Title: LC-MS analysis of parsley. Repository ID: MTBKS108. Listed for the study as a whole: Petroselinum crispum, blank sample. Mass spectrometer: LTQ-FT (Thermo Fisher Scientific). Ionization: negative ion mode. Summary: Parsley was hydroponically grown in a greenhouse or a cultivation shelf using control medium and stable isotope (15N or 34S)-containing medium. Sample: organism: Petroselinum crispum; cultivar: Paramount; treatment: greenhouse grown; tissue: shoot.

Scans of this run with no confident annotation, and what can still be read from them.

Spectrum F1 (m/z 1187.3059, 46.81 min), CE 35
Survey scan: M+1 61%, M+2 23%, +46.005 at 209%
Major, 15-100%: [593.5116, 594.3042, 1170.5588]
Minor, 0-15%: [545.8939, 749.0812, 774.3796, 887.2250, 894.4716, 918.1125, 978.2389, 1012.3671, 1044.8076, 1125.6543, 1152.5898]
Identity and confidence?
Ion formula probably C54H59O30-. A better scan would help confirm this. Some main peaks are unassigned, so the spectrum may be mixed.

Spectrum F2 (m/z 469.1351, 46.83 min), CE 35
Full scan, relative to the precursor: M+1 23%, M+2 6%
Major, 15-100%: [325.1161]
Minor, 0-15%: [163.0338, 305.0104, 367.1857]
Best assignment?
Ion formula probably C21H25O12-. A better scan would help confirm this.

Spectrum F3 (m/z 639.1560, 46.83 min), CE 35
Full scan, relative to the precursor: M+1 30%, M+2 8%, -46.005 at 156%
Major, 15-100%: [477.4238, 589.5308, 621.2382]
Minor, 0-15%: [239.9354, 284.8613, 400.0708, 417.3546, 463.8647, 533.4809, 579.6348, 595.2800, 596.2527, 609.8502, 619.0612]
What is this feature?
Ion formula probably C28H31O17-. Some main peaks are unassigned, so the spectrum may be mixed.

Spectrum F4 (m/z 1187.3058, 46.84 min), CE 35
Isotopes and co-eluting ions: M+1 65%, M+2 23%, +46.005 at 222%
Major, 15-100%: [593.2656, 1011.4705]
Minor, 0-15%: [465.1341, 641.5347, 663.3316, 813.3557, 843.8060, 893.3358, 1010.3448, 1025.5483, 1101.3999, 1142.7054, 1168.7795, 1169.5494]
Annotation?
Ion formula probably C54H59O30-. A better scan would help confirm this. Some main peaks are unassigned, so the spectrum may be mixed.

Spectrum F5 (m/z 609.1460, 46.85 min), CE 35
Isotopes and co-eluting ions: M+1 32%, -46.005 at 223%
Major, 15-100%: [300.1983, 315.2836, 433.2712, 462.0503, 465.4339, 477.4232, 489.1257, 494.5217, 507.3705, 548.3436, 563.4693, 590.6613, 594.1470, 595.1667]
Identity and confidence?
Ion formula C27H29O16-; adduct and structure open. Some main peaks are unassigned, so the spectrum may be mixed.

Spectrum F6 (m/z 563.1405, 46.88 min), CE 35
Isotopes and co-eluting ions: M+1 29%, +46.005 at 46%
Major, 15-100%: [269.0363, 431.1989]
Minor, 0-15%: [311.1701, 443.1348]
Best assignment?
Ion formula C26H27O14-; adduct and structure open. A better scan would help confirm this. Some main peaks are unassigned, so the spectrum may be mixed.

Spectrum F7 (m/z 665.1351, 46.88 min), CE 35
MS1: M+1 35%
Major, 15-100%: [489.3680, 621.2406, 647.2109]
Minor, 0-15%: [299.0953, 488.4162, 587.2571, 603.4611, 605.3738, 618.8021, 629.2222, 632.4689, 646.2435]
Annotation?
Ion formula probably C29H29O18-. A better scan would help confirm this. Some main peaks are unassigned, so the spectrum may be mixed.

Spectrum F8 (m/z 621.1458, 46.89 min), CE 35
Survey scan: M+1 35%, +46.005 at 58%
Major, 15-100%: [285.0968 [C13H17O7-], 579.1705]
Minor, 0-15%: [471.2590, 489.2010, 561.1649]
What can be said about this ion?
Ion formula probably C28H29O16-. A better scan would help confirm this. Estimated probability 0.76.

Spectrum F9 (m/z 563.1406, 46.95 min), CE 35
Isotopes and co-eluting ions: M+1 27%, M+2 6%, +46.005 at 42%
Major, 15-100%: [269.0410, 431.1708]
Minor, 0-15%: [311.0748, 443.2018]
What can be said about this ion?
Ion formula C26H27O14-; adduct and structure open.

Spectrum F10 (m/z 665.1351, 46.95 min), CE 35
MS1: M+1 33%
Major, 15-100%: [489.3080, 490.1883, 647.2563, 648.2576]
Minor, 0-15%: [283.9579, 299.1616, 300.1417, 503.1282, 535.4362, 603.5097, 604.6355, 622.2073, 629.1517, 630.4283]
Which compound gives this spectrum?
Ion formula probably C29H29O18-. Some main peaks are unassigned, so the spectrum may be mixed.

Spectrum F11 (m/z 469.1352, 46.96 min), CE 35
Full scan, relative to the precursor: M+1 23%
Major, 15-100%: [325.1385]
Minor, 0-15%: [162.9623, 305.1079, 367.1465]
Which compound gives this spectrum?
Ion formula probably C21H25O12-. A better scan would help confirm this. Some main peaks are unassigned, so the spectrum may be mixed.

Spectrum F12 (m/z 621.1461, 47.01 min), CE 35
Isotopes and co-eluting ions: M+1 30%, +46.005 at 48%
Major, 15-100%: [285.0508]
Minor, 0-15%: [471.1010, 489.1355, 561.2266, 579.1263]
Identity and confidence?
Ion formula probably C28H29O16-. A better scan would help confirm this. Some main peaks are unassigned, so the spectrum may be mixed.

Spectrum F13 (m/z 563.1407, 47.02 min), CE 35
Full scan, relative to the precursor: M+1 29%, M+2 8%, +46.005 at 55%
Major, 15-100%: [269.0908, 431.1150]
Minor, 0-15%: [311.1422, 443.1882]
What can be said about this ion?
Ion formula C26H27O14-; adduct and structure open. A better scan would help confirm this. Some main peaks are unassigned, so the spectrum may be mixed.

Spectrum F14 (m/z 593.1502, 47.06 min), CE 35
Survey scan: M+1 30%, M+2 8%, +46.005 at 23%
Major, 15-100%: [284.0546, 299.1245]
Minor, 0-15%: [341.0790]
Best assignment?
Ion formula probably C27H29O15-. A better scan would help confirm this. Some main peaks are unassigned, so the spectrum may be mixed.

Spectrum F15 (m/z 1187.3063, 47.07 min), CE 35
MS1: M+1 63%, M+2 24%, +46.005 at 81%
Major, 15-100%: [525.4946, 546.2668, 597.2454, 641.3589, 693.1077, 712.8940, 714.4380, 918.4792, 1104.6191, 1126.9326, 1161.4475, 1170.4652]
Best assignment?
Ion formula probably C54H59O30-. This ion alone may not settle the call. Some main peaks are unassigned, so the spectrum may be mixed.

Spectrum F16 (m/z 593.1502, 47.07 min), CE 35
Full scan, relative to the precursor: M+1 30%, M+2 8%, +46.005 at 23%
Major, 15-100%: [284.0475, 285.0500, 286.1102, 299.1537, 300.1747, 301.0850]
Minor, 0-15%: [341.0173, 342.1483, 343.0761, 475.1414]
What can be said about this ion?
Ion formula probably C27H29O15-. A better scan would help confirm this.

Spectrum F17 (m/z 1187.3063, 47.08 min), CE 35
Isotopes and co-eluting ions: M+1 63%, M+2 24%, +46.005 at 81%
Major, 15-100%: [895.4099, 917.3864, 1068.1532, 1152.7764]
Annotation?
Ion formula probably C54H59O30-. This ion alone may not settle the call. Some main peaks are unassigned, so the spectrum may be mixed.

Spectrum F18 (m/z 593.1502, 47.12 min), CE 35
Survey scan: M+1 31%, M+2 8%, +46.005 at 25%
Major, 15-100%: [284.0803, 299.1077 [C21H15O2-]]
Minor, 0-15%: [341.0966]
What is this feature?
Ion formula probably C27H29O15-. A better scan would help confirm this. Estimated probability 0.73.

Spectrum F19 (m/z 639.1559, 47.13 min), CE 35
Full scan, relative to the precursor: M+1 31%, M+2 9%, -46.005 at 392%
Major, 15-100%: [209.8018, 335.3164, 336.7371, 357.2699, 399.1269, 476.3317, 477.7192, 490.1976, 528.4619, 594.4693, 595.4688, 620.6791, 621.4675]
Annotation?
Ion formula probably C28H31O17-. Some main peaks are unassigned, so the spectrum may be mixed.

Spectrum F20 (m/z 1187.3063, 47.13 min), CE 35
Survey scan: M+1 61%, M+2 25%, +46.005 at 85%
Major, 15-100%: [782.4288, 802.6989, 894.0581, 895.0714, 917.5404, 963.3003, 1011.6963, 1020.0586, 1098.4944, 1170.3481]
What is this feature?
Ion formula probably C54H59O30-. This ion alone may not settle the call. Some main peaks are unassigned, so the spectrum may be mixed.

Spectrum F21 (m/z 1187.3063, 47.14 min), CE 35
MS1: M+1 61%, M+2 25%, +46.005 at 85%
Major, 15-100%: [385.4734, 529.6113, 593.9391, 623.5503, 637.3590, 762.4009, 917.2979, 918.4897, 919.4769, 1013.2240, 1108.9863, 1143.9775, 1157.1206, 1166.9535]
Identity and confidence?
Ion formula probably C54H59O30-. This ion alone may not settle the call. Some main peaks are unassigned, so the spectrum may be mixed.

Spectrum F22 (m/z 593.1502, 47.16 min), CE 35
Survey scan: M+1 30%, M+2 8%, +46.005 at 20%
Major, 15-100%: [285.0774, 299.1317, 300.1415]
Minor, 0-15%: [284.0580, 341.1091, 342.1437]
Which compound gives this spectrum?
Ion formula probably C27H29O15-. A better scan would help confirm this.

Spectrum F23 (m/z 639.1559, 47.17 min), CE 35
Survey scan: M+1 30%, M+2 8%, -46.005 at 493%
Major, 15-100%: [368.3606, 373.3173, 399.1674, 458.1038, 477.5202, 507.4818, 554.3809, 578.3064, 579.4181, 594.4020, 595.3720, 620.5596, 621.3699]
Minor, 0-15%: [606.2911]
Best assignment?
Ion formula probably C28H31O17-. Some main peaks are unassigned, so the spectrum may be mixed.

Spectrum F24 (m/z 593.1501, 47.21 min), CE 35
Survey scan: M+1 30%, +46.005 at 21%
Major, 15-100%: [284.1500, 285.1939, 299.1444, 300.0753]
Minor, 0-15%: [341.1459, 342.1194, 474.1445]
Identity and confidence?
Ion formula C27H29O15-; adduct and structure open. A better scan would help confirm this. Some main peaks are unassigned, so the spectrum may be mixed.

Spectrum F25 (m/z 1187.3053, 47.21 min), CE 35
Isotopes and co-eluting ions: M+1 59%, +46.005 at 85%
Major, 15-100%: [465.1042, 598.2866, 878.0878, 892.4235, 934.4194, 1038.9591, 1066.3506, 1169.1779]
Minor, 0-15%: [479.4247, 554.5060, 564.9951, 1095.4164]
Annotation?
Ion formula probably C54H59O30-. A better scan would help confirm this. Some main peaks are unassigned, so the spectrum may be mixed.

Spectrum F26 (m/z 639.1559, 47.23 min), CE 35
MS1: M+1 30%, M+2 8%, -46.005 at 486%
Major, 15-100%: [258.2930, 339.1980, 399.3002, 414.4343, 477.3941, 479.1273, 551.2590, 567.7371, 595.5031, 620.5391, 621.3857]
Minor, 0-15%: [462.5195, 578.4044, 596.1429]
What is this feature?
Ion formula probably C28H31O17-. Some main peaks are unassigned, so the spectrum may be mixed.

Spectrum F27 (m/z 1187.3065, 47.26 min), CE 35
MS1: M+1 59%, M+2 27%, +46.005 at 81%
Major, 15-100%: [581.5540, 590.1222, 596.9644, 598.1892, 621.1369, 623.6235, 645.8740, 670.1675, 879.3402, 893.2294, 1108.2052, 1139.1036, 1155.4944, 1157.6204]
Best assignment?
Ion formula probably C54H59O30-. A better scan would help confirm this. Some main peaks are unassigned, so the spectrum may be mixed.

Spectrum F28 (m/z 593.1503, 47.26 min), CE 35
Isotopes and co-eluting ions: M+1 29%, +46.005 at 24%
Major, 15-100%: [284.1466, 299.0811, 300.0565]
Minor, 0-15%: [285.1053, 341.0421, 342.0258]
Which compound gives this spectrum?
Ion formula probably C27H29O15-. A better scan would help confirm this.

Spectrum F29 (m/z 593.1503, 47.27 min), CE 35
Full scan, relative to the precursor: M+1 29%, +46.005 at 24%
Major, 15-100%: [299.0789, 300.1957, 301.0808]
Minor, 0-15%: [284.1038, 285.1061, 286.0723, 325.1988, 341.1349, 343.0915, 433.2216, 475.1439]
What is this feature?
Ion formula probably C27H29O15-. A better scan would help confirm this.
